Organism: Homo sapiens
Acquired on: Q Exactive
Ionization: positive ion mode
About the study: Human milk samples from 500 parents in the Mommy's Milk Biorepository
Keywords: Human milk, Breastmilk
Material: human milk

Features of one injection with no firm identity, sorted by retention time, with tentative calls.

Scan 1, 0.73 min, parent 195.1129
≤ 8 %: [50.9589 58.0656 [C3H8N+] 73.0287 [C3H5O2+] 80.0497 [C5H6N+] 83.0493 [C5H7O+] 87.0441 [C4H7O2+] 104.0788 106.0896 107.0856 [C8H11+ (loss of C2H4N2O2)] 120.0445 [C7H6NO+ (loss of C3H9NO)] 123.0445 [C7H7O2+ (loss of C3H8N2)] 125.9642 133.0862 138.0663 172.9775 177.0548 179.1069]
8–33 %: [89.0598 98.0602 [C5H8NO+ (loss of C5H7NO)] 135.0442 [C8H7O2+ (loss of C2H8N2)]]
> 33 %: [70.0655 [C4H8N+] 195.1130 [precursor]]
Annotation: Tentative composition C10H15N2O2+. (p = 0.75).
Chance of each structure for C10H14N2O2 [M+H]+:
- O=C1C2CCCN2C(=O)C2CCCN12: 0.21
- not listed: 0.79

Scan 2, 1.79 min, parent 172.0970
8–33 %: [72.0448 [C3H6NO+] 83.0493 [C5H7O+ (loss of C3H7NO2)] 83.0858 [C6H11+ (loss of C2H3NO3)] 95.0492 [C6H7O+ (loss of C2H7NO2)] 95.0855 [C7H11+ (loss of CH3NO3)] 98.9842 109.0648 [C7H9O+ (loss of CH5NO2)] 111.0441 [C6H7O2+ (loss of C2H7NO)] 111.0805 [C7H11O+ (loss of CH3NO2)] 128.1434 131.9300 138.0551 [C7H8NO2+ (loss of CH6O)] 149.9404 172.0967 [precursor]]
> 33 %: [67.0547 [C5H7+] 84.9599 100.1122 [C6H14N+ (loss of C2O3)] 109.1013 126.0551 [C6H8NO2+ (loss of C2H6O)] 127.0392 [C6H7O3+ (loss of C2H7N)] 130.9664 148.9770]
Annotation: Ion formula C8H14NO3+; adduct and structure open. (p = 0.97)

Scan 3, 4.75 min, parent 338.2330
≤ 8 %: [74.0966 [C4H12N+] 90.0171 102.9330 133.0858 143.0853 [C11H11+] 201.8505 224.0290 255.0564 267.7447 301.9875 318.3281 323.7528 331.9855]
8–33 %: [67.0547 [C5H7+] 81.0700 [C6H9+] 89.0597 119.0855 [C9H11+] 145.1012 [C11H13+] 156.0935 189.1270 [C13H17O+]]
> 33 %: [133.0648 [C9H9O+] 171.1167 [C13H15+]]
Annotation: Tentative composition C19H32NO4+. (p = 0.80)

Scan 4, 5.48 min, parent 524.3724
≤ 8 %: [57.0704 [C4H9+] 61.0374 71.0858 [C5H11+] 76.9088 86.9158 95.0857 [C7H11+] 106.0500 [C3H8NO3+] 151.0877 155.9192 185.0769 262.9229 270.1294 328.6934 340.3954 393.0770 479.8942 506.1085]
8–33 %: [86.0966 [C5H12N+] 88.0394 [C3H6NO2+] 155.0104 [C3H8O5P+]]
> 33 %: [184.0735 [C5H15NO4P+] 341.3054 [C21H41O3+]]
Annotation: Ion formula C26H55NO7P+; adduct and structure open. Likely class: Glycerophospholipids. This scan alone may not settle the call. (p = 0.96)

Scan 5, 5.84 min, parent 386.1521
≤ 8 %: [52.0492 83.8947 97.8550 117.8680 137.0154 176.9907 177.0764 179.7824 198.8991 206.0665 217.9515 225.7981 279.7260 338.6905 377.8020]
8–33 %: [285.1733 328.0823 369.1246 [C21H22O4P+ (loss of NH3)]]
> 33 %: [327.0784 [C18H16O4P+ (loss of C3H9N)]]
Annotation: Tentatively 2-Isopropylphenyl diphenyl phosphate, CC(C)c1ccccc1OP(=O)(Oc1ccccc1)Oc1ccccc1 (C21H21O4P, [M+NH4]+). Likely class: Organic phosphoric acids and derivatives. This scan alone may not settle the call. (p = 0.52).
Chance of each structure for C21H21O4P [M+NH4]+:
- 2-Isopropylphenyl diphenyl phosphate, CC(C)c1ccccc1OP(=O)(Oc1ccccc1)Oc1ccccc1: 0.52
- diphenyl (4-propan-2-ylphenyl) phosphate, CC(C)c1ccc(OP(=O)(Oc2ccccc2)Oc2ccccc2)cc1: 0.03
- not listed: 0.45

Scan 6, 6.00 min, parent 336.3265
8–33 %: [55.0548 [C4H7+] 57.0704 [C4H9+] 67.0546 [C5H7+] 71.0858 [C5H11+] 83.0857 [C6H11+] 93.0700 [C7H9+] 97.0647 [C6H9O+] 97.1012 [C7H13+] 107.0855 [C8H11+] 121.1013 [C9H13+] 123.1169 [C9H15+] 133.0860 135.1169 [C10H15+] 137.1325 [C10H17+] 175.1481 [C13H19+] 319.2995 [C22H39O+ (loss of NH3)]]
> 33 %: [69.0702 [C5H9+] 81.0701 [C6H9+] 89.0598 95.0856 [C7H11+] 109.1014 [C8H13+] 151.0966]
Annotation: Tentative composition C22H42NO+. This scan alone may not settle the call. (p = 0.85)

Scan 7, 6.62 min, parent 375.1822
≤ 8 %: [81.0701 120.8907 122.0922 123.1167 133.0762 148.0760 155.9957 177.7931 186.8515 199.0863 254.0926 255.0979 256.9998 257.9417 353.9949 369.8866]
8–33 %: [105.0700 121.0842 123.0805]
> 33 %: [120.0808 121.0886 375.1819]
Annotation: By mass alone: 133.0762 C8H9N2+, 123.1167 C9H15+, 123.0805 C8H11O+, 120.0808 C8H10N+, 105.0700 C8H9+, 81.0701 C6H9+. Commonly read as 120.0808 (phenylalanine immonium), though other structures fit. Formula candidates: C22H23N4O2+ (score 0.34, explains 73%). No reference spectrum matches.

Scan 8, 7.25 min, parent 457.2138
≤ 8 %: [170.0711 [C10H8N3+] 183.0793 196.0870 285.3165 285.7057 292.9213 337.1446 339.9850 350.1406 351.7753 360.9622]
8–33 %: [247.1067 457.2131 [precursor]]
> 33 %: [246.1028 [C16H12N3+]]
Annotation: Tentatively Sudan Black B, CC1(C)Nc2cccc3c(N=Nc4ccc(N=Nc5ccccc5)c5ccccc45)ccc(c23)N1 (C29H24N6, [M+H]+). (p = 0.67).
Chance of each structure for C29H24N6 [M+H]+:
- Sudan Black B, CC1(C)Nc2cccc3c(N=Nc4ccc(N=Nc5ccccc5)c5ccccc45)ccc(c23)N1: 0.67
- CC1(C)Nc2cccc3ccc(N=Nc4ccc(N=Nc5ccccc5)c5ccccc45)c(c23)N1: 0.08
- not listed: 0.25

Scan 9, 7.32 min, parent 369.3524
8–33 %: [105.0699 [C8H9+] 119.0856 [C9H11+] 123.1168 [C9H15+] 149.1326 [C11H17+]]
> 33 %: [57.0704 [C4H9+] 69.0702 [C5H9+] 71.0859 [C5H11+] 81.0701 [C6H9+] 83.0857 [C6H11+] 95.0856 [C7H11+] 97.1013 [C7H13+] 101.0598 109.1013 [C8H13+] 111.0441 127.0391 129.0547 135.1169 [C10H15+] 147.0653 147.1169 [C11H15+] 161.1326 [C12H17+] 175.1482 [C13H19+] 369.3521 [precursor]]
Annotation: Ion formula C27H45+; adduct and structure open. Likely class: Steroids and steroid derivatives. (p = 0.99).
Chance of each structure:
- Cholesterol, CC(C)CCCC(C)C1CCC2C3CC=C4CC(O)CCC4(C)C3CCC12C as [M+H-H2O]+: 0.06
- 5-beta-cholestan-3-beta,6-beta-diol, CC(C)CCCC(C)C1CCC2C3CC(O)C4CC(O)CCC4(C)C3CCC12C as [M+H-2H2O]+: 0.05
- CC(C)CCCC(C)C1CCC2C3CCC4CC(O)CC(O)C4(C)C3CCC12C as [M+H-2H2O]+: 0.03
- not listed: 0.86

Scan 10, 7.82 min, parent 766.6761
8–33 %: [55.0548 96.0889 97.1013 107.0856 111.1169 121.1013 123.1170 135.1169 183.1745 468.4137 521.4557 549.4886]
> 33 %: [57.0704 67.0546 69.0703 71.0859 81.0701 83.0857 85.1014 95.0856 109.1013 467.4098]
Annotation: By mass alone: 135.1169 C10H15+, 123.1170 C9H15+, 121.1013 C9H13+, 111.1169 C8H15+, 109.1013 C8H13+, 107.0856 C8H11+, 97.1013 C7H13+, 95.0856 C7H11+, 85.1014 C6H13+, 83.0857 C6H11+, 81.0701 C6H9+, 71.0859 C5H11+, 69.0703 C5H9+, 67.0546 C5H7+. No formula scored well. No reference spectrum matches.

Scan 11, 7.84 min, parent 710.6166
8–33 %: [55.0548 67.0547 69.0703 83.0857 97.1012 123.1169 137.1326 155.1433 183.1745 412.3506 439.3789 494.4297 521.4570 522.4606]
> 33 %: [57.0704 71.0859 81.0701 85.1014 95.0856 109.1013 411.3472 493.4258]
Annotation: By mass alone: 155.1433 C10H19O+, 137.1326 C10H17+, 123.1169 C9H15+, 109.1013 C8H13+, 97.1012 C7H13+, 95.0856 C7H11+, 85.1014 C6H13+, 83.0857 C6H11+, 81.0701 C6H9+, 71.0859 C5H11+, 69.0703 C5H9+, 67.0547 C5H7+. No formula scored well. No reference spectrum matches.

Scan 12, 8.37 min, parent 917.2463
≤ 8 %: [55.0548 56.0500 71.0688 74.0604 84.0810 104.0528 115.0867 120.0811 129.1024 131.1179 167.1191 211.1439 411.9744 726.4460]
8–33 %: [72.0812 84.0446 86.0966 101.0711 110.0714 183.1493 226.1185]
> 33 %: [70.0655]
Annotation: By mass alone: 129.1024 C6H13N2O+, 115.0867 C5H11N2O+, 110.0714 C5H8N3+, 101.0711 C4H9N2O+, 86.0966 C5H12N+, 84.0810 C5H10N+, 84.0446 C4H6NO+, 72.0812 C4H10N+, 70.0655 C4H8N+. Commonly read as 86.0966 (leucine or isoleucine immonium), 84.0446 (glutamate or glutamine fragment), 70.0655 (proline immonium), though other structures fit. No formula scored well. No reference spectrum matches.
